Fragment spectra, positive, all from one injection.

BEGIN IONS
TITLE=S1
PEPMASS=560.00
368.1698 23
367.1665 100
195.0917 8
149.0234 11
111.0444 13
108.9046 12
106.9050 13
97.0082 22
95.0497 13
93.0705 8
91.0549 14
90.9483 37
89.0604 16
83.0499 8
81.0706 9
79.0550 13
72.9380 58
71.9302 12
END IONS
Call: Likely inorganic or metal-containing ion. A better scan would help confirm this. Estimated probability 0.78. Observed at 18.2 min.

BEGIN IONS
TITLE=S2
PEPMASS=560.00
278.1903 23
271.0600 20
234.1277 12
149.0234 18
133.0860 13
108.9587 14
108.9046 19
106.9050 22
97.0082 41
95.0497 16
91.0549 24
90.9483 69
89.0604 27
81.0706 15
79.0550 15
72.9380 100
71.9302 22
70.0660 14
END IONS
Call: Likely inorganic or metal-containing ion. A better scan would help confirm this. Estimated probability 0.78. Observed at 18.0 min.

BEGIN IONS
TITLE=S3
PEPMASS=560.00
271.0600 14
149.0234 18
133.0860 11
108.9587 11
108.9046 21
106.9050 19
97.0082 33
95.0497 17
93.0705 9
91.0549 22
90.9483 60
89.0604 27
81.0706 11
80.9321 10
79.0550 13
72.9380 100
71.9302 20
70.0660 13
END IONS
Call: Likely inorganic or metal-containing ion. A better scan would help confirm this. Estimated probability 0.78. Observed at 18.1 min.

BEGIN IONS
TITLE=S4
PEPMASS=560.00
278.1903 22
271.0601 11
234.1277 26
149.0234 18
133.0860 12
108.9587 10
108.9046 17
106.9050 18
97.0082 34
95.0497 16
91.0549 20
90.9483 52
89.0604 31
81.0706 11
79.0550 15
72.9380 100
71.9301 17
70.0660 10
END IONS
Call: Likely inorganic or metal-containing ion. A better scan would help confirm this. Estimated probability 0.78. Observed at 18.0 min.

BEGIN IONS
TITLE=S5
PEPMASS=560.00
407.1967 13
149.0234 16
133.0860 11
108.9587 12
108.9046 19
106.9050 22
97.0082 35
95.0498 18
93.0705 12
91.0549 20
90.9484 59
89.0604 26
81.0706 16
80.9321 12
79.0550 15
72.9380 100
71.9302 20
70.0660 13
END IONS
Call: Likely inorganic or metal-containing ion. A better scan would help confirm this. Estimated probability 0.78. Observed at 18.3 min.

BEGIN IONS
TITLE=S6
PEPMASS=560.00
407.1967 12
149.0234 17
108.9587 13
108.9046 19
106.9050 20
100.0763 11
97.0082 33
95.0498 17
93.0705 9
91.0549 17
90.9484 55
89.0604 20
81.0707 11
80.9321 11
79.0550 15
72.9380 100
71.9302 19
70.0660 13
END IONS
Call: Likely inorganic or metal-containing ion. A better scan would help confirm this. Estimated probability 0.78. Observed at 18.4 min.

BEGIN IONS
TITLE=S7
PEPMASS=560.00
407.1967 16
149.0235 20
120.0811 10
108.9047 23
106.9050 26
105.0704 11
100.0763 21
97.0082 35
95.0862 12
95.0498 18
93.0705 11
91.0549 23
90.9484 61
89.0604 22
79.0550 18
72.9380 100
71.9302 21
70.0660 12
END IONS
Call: Likely inorganic or metal-containing ion. A better scan would help confirm this. Estimated probability 0.78. Observed at 18.3 min.

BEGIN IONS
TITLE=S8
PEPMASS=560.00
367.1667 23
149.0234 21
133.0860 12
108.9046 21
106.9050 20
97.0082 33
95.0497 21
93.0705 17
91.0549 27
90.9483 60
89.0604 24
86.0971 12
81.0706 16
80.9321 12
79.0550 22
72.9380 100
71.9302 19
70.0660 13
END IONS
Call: Likely inorganic or metal-containing ion. A better scan would help confirm this. Estimated probability 0.78. Observed at 18.1 min.

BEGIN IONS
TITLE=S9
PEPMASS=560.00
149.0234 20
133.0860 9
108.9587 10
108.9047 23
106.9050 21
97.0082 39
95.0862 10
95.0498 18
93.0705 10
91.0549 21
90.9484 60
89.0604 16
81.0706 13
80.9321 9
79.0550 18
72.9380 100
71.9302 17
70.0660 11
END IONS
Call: Likely inorganic or metal-containing ion. A better scan would help confirm this. Estimated probability 0.78. Observed at 18.4 min.

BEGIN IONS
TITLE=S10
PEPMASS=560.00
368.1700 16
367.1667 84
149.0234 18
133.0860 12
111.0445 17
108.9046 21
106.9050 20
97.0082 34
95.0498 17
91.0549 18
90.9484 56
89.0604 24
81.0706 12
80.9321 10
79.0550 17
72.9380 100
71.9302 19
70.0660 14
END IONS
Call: Likely inorganic or metal-containing ion. A better scan would help confirm this. Estimated probability 0.78. Observed at 18.2 min.

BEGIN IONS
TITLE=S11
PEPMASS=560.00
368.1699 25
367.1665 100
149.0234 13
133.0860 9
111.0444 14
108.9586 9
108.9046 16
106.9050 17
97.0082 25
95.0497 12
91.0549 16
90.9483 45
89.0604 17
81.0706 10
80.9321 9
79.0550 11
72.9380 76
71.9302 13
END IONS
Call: Likely inorganic or metal-containing ion. A better scan would help confirm this. Estimated probability 0.78. Observed at 18.2 min.

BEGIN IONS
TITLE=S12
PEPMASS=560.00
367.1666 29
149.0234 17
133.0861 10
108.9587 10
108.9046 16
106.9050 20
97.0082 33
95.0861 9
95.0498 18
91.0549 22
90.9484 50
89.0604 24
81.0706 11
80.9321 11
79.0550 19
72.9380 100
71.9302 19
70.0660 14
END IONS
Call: Likely inorganic or metal-containing ion. A better scan would help confirm this. Estimated probability 0.78. Observed at 18.2 min.

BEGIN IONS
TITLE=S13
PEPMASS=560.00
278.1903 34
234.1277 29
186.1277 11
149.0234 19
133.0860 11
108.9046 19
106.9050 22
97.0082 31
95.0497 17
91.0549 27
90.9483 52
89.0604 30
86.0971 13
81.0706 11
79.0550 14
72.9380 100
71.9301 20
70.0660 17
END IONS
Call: Likely inorganic or metal-containing ion. A better scan would help confirm this. Estimated probability 0.78. Observed at 18.0 min.

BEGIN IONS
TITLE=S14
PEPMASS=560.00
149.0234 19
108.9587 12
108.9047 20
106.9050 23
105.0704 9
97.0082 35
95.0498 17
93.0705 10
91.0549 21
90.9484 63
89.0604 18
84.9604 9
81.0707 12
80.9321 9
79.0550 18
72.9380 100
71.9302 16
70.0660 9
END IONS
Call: Likely inorganic or metal-containing ion. A better scan would help confirm this. Estimated probability 0.78. Observed at 18.4 min.

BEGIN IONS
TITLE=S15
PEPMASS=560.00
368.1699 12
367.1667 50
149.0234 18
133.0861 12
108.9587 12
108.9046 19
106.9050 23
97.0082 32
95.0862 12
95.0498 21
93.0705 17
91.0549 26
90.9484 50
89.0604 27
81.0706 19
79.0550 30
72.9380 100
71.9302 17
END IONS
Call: Likely inorganic or metal-containing ion. A better scan would help confirm this. Estimated probability 0.78. Observed at 18.1 min.

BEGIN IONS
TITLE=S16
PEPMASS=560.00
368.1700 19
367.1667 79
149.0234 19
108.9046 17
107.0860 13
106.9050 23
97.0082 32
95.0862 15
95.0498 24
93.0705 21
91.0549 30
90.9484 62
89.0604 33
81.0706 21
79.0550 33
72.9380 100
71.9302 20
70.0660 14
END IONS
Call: Likely inorganic or metal-containing ion. A better scan would help confirm this. Estimated probability 0.78. Observed at 18.1 min.

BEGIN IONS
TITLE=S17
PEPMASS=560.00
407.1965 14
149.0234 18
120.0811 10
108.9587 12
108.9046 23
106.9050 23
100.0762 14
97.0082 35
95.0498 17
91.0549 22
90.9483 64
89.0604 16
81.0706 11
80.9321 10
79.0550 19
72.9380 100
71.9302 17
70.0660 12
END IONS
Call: Likely inorganic or metal-containing ion. A better scan would help confirm this. Estimated probability 0.78. Observed at 18.3 min.

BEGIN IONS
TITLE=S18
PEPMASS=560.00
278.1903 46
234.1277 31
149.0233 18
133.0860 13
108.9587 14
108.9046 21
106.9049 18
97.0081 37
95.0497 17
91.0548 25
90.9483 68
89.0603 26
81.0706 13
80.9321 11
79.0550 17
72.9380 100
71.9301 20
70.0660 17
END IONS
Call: Likely inorganic or metal-containing ion. A better scan would help confirm this. Estimated probability 0.78. Observed at 18.0 min.

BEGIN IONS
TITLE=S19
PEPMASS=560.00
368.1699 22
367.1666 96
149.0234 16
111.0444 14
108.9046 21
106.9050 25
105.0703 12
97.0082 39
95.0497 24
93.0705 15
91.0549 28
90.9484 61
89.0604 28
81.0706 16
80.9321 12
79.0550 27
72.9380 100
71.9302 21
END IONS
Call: Likely inorganic or metal-containing ion. A better scan would help confirm this. Estimated probability 0.78. Observed at 18.2 min.

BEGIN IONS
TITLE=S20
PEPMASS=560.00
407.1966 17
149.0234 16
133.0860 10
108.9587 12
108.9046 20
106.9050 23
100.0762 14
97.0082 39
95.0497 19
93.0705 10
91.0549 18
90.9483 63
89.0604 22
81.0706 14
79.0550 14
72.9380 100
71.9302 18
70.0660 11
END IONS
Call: Likely inorganic or metal-containing ion. A better scan would help confirm this. Estimated probability 0.78. Observed at 18.3 min.

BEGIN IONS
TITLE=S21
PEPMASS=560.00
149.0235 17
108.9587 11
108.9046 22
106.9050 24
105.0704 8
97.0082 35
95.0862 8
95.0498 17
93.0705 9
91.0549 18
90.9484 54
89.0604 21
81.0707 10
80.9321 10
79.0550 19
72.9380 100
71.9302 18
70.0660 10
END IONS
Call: Likely inorganic or metal-containing ion. A better scan would help confirm this. Estimated probability 0.78. Observed at 18.4 min.

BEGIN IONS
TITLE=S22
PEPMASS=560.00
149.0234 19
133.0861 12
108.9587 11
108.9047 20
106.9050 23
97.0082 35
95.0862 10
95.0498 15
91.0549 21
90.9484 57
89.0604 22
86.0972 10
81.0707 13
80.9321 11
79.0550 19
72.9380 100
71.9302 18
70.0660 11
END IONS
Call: Likely inorganic or metal-containing ion. A better scan would help confirm this. Estimated probability 0.78. Observed at 18.4 min.

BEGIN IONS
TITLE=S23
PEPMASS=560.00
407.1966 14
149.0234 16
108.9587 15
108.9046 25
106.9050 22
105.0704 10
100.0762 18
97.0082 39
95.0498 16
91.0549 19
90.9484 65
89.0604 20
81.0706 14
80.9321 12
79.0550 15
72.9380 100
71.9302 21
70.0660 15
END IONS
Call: Likely inorganic or metal-containing ion. A better scan would help confirm this. Estimated probability 0.78. Observed at 18.3 min.

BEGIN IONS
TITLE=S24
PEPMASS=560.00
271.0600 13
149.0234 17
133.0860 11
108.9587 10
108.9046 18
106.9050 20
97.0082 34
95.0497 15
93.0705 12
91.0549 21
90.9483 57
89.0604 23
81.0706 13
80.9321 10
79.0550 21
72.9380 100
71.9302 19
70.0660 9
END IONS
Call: Likely inorganic or metal-containing ion. A better scan would help confirm this. Estimated probability 0.78. Observed at 18.1 min.

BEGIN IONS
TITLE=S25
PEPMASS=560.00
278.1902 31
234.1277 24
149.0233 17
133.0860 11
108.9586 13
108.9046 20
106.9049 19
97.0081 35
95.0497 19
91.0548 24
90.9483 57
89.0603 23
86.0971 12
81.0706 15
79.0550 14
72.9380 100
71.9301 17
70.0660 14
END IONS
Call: Likely inorganic or metal-containing ion. A better scan would help confirm this. Estimated probability 0.78. Observed at 18.0 min.

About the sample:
Mass spectrometer: Q Exactive
Sample metadata: material: sewage sludge
Title: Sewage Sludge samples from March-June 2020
